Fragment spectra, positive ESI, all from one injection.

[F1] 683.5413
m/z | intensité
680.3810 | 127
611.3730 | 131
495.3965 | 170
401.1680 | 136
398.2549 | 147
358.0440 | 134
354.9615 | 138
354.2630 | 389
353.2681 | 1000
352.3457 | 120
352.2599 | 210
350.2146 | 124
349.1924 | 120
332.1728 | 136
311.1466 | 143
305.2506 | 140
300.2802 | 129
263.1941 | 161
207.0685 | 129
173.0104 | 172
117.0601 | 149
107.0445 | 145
Ion formula probably C38H76NaO8+. This scan alone may not settle the call. Much of the strong signal is not assigned to this ion. RT = 511 s

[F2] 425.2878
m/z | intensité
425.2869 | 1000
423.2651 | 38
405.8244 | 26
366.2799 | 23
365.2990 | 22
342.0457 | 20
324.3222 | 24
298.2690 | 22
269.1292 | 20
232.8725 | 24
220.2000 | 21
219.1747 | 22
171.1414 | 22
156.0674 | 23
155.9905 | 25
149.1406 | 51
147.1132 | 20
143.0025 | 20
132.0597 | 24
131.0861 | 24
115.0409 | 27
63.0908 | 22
Ion formula probably C22H42NaO6+. This ion alone may not settle the call. RT = 520 s

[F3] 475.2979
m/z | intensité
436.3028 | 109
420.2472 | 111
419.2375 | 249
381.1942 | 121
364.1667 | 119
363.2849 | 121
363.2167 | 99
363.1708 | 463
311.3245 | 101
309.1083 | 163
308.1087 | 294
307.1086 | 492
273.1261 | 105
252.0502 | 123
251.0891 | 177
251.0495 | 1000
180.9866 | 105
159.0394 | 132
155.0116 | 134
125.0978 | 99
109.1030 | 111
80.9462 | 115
Ion formula probably C28H44O4P+. This scan alone may not settle the call. RT = 523 s

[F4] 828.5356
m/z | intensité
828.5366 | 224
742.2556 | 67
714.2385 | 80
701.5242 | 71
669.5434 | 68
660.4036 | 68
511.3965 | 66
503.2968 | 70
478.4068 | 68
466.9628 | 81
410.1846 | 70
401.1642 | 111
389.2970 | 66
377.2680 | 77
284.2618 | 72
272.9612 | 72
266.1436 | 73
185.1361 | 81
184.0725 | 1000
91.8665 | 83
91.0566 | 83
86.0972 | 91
C44H79NO11P+; most likely C44H78NO11P as [M+H]+. No structure assigned. Class: Glycerophospholipids. (p = 0.75). RT = 527 s.
Candidates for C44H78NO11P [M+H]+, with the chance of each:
- CCCCCC=CCC1C(=CC2OC2CCCC(=O)OC(COC(=O)CCCCCCCCCCCCCCC)COP(=O)([O-])OCC[N+](C)(C)C)C(=O)CC1O (38%)
- CCC=CCC(O)C=CC1C2CC(OO2)C1CC=CCCCC(=O)OC(COC(=O)CCCCCCCCCCCCCCC)COP(=O)([O-])OCC[N+](C)(C)C (4%)
- none of these (58%)
Peak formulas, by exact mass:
- 86.0972 = C5H12N+
- 184.0725 = C5H15NO4P+
- 377.2680 = C23H37O4+
- 478.4068 = C33H52NO+
- 503.2968 = C22H48O10P+
- 511.3965 = C30H55O6+
- 669.5434 = C43H73O5+
- 701.5242 = C43H74O5P+
- 828.5366 = precursor

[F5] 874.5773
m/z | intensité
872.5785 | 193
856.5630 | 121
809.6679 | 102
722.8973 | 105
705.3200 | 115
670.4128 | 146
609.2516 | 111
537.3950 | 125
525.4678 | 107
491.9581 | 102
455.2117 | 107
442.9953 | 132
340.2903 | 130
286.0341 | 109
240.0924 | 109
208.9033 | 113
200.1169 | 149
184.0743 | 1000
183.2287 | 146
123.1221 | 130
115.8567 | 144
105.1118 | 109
Ion formula probably C46H85NO12P+. RT = 530 s

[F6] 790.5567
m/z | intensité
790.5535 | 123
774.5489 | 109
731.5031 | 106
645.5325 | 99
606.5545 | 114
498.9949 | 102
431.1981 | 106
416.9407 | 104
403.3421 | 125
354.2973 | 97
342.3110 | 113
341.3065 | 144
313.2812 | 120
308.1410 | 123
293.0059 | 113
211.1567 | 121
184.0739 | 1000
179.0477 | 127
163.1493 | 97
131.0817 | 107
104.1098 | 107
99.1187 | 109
Ion formula probably C42H81NO10P+. Class: Glycerophospholipids. (p = 0.88). RT = 534 s.
Peak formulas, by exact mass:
- 179.0477 = C6H12O4P+
- 184.0739 = C5H15NO4P+
- 293.0059 = C9H10O9P+
- 308.1410 = C16H23NO3P+
- 341.3065 = C21H41O3+
- 403.3421 = C23H47O5+
- 790.5535 = precursor

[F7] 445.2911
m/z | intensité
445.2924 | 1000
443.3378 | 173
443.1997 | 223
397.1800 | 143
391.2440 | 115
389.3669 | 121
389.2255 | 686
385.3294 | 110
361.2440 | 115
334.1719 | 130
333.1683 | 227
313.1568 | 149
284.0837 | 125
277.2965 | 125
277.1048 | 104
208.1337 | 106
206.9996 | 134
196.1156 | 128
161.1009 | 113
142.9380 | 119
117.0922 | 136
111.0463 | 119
Ion formula probably C25H42NaO5+. This ion alone may not settle the call. Much of the strong signal is not assigned to this ion. RT = 543 s

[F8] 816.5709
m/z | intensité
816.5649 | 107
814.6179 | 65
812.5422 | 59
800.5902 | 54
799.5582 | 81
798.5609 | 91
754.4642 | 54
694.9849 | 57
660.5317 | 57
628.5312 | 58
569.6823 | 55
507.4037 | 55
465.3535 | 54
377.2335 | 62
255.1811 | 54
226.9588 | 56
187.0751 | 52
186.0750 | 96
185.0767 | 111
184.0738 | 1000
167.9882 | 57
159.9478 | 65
Probably PC 36:3;O2, C44H82NO10P, as [M+H]+. (p = 0.75). RT = 547 s.
Peak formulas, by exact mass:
- 184.0738 = C5H15NO4P+
- 186.0750 = C8H12NO4+
- 187.0751 = C12H11O2+
- 226.9588 = C4H4O9P+
- 377.2335 = C22H33O5+
- 507.4037 = C31H55O5+
- 628.5312 = C40H70NO4+
- 660.5317 = C37H75NO6P+
- 798.5609 = C44H81NO9P+ loss of H2O

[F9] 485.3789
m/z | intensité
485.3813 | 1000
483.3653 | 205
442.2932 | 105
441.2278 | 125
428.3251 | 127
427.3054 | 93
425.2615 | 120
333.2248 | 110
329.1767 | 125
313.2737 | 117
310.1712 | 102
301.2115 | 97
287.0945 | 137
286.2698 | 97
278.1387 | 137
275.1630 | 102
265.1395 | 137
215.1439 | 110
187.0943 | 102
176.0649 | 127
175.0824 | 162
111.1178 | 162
Low-mass fragments fit 111.1178 C8H15+. RT = 554 s

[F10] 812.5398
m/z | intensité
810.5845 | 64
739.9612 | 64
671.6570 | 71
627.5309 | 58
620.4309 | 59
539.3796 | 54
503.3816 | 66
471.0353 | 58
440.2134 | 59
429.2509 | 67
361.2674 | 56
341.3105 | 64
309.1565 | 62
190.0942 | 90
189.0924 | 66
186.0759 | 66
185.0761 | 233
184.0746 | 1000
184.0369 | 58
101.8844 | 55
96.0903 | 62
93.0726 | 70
Ion formula probably C44H79NO10P+. Class: Glycerophospholipids. (p = 0.84). RT = 556 s.
Peak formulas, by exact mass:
- 184.0369 = C4H11NO5P+
- 184.0746 = C12H10NO+
- 186.0759 = C8H12NO4+
- 620.4309 = C32H63NO8P+
- 627.5309 = C41H71O4+

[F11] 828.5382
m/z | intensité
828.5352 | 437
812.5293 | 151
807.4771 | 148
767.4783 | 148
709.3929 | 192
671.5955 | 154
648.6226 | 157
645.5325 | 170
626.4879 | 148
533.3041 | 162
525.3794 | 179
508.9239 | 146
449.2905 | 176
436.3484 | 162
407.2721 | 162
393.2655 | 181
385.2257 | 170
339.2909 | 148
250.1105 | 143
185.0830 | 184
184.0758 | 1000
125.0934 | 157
Ion formula probably C44H79NO11P+. (p = 0.52). RT = 559 s.
Peak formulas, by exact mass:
- 184.0758 = C12H10NO+
- 185.0830 = C12H11NO+•
- 339.2909 = C21H39O3+
- 385.2257 = C23H31NO4+•
- 449.2905 = C26H41O6+
- 525.3794 = C30H53O7+
- 828.5352 = precursor

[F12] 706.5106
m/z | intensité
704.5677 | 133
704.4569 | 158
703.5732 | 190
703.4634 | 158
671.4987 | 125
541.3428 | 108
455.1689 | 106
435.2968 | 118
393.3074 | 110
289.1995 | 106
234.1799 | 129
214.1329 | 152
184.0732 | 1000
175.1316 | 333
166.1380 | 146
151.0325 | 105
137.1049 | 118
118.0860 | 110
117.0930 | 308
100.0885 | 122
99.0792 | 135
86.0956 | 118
Low-mass fragments fit 118.0860 C5H12NO2+, 86.0956 C5H12N+. RT = 572 s

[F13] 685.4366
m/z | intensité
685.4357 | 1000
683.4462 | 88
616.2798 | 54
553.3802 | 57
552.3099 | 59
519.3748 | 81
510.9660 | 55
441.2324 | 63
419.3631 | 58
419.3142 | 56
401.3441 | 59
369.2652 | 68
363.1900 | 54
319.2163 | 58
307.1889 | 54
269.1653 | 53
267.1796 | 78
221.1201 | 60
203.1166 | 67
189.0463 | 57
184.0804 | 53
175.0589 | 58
Composition C42H63NaO4P+; not identified further. This ion alone may not settle the call. RT = 581 s

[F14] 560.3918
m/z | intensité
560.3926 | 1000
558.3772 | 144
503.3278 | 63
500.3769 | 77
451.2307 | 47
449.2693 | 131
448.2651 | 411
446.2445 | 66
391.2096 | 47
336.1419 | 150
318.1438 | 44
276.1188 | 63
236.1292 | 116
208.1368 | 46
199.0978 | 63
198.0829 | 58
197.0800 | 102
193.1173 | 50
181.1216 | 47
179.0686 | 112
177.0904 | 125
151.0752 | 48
Ion formula probably C31H55NNaO6+. This scan alone may not settle the call. (p = 0.59). RT = 582 s.
Peak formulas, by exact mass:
- 151.0752 = C9H11O2+
- 177.0904 = C11H13O2+
- 179.0686 = C8H12NaO3+
- 181.1216 = C11H17O2+
- 197.0800 = C10H13O4+
- 199.0978 = C11H14NNaO+•
- 236.1292 = C13H18NO3+
- 318.1438 = C16H23NaO5+•
- 336.1419 = C15H23NNaO6+
- 391.2096 = C20H32NaO6+
- 448.2651 = C23H39NNaO6+
- 560.3926 = precursor

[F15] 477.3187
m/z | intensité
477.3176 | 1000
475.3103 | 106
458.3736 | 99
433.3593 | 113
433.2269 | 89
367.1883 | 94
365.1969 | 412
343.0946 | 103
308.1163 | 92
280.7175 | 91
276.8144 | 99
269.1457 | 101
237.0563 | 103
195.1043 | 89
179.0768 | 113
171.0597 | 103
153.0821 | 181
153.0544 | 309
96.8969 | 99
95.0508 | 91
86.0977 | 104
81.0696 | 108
Low-mass fragments fit 81.0696 C6H9+. RT = 585 s

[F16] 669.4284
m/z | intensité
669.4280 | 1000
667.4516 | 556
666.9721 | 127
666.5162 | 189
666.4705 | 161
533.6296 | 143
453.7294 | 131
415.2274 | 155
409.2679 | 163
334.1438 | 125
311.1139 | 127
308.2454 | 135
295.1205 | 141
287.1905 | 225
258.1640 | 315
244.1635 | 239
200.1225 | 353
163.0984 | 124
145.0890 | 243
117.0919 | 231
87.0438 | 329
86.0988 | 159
Low-mass fragments fit 117.0919 C6H13O2+, 87.0438 C4H7O2+. RT = 585 s

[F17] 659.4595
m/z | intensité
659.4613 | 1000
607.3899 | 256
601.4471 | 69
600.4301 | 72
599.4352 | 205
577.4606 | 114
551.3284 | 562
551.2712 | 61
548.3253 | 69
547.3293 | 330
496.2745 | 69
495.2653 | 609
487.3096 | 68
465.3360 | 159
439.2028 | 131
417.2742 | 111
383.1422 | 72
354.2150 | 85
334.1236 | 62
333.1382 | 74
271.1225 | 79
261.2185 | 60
Unassigned. RT = 591 s

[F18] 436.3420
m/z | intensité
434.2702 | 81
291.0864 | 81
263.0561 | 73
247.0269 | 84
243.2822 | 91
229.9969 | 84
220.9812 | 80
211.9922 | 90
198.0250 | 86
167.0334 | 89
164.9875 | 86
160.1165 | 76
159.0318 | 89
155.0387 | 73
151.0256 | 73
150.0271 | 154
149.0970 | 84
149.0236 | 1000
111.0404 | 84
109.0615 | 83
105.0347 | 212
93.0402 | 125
Ion formula probably C26H46NO4+. Class: Benzene and substituted derivatives. (p = 0.84). RT = 593 s.
Candidates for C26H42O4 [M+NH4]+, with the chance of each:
- Dinonyl phthalate, CCCCCCCCCOC(=O)c1ccccc1C(=O)OCCCCCCCCC (14%)
- bis(2-ethylheptyl) benzene-1,2-dicarboxylate, CCCCCC(CC)COC(=O)c1ccccc1C(=O)OCC(CC)CCCCC (6%)
- Octyl decyl phthalate, CCCCCCCCCCOC(=O)c1ccccc1C(=O)OCCCCCCCC (5%)
- 2-octadecoxycarbonylbenzoic acid, CCCCCCCCCCCCCCCCCCOC(=O)c1ccccc1C(=O)O (5%)
- none of these (70%)
Peak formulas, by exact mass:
- 149.0236 = C8H5O3+
- 149.0970 = C10H13O+
- 167.0334 = C8H7O4+

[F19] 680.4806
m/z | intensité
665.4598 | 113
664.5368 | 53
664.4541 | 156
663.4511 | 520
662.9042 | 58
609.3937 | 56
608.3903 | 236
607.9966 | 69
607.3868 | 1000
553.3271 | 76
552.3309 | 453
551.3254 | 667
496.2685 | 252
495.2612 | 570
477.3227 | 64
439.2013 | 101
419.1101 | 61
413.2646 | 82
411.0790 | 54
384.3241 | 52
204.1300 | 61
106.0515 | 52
Ion formula probably C42H67NO4P+. This scan alone may not settle the call. RT = 595 s

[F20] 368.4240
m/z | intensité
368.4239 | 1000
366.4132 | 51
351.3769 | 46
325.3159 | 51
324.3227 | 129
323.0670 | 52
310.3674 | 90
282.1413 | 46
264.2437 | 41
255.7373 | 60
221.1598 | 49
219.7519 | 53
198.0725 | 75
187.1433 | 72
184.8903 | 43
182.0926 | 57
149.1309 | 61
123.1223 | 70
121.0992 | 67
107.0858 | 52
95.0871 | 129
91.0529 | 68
Ion formula probably C25H54N+. This scan alone may not settle the call. RT = 601 s

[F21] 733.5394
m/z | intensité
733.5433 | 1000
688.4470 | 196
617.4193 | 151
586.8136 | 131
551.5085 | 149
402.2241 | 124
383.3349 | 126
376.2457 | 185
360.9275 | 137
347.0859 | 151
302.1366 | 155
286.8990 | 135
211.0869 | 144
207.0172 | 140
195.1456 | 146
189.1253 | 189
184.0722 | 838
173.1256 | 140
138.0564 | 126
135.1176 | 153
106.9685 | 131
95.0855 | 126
Low-mass fragments fit 135.1176 C10H15+, 95.0855 C7H11+. RT = 604 s

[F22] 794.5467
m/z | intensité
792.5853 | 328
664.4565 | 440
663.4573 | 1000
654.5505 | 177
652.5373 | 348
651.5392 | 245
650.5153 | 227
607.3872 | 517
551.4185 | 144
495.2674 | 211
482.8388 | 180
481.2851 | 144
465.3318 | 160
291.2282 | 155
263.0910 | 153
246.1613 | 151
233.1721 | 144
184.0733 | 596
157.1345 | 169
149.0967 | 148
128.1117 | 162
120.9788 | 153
Low-mass fragments fit 157.1345 C8H17N2O+, 149.0967 C10H13O+. RT = 606 s

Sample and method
Source: Mus musculus
Instrument: maXis
Preparation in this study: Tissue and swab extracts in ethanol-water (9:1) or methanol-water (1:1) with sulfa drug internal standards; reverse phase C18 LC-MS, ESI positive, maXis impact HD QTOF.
Health: healthy
Sex: female
Genotype: germ free
Method: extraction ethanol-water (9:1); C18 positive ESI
Extract: ethanol-water (9:1)
Project: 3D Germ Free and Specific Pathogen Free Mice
